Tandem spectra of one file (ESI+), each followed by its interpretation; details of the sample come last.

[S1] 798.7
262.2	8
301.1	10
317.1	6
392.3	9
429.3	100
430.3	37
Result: Ion formula probably C44H96NO10+. Another ion of the same compound would help confirm this. It comes off at 7.4 min.

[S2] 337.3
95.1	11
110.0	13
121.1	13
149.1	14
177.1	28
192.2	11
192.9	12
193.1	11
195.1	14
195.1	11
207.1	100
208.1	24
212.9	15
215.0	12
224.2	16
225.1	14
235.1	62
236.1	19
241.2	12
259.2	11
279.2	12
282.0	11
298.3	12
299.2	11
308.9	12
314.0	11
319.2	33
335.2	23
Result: Ion formula probably C23H38Na+. Another ion of the same compound would help confirm this. It comes off at 6.7 min.

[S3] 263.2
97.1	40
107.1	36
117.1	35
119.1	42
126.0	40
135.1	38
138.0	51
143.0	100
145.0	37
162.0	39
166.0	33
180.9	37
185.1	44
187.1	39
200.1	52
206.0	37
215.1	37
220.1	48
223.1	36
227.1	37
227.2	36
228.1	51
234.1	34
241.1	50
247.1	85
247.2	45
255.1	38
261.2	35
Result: Ion formula probably C16H23O3+. Another ion of the same compound would help confirm this. It comes off at 3.0 min.

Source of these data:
Organism or sample type: Cyanobacteria
Instrument: maXis
Preparation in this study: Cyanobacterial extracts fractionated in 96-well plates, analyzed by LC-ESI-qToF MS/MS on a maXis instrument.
Method: LC-ESI-qToF MS/MS, maXis
Project: Cyanobacteria
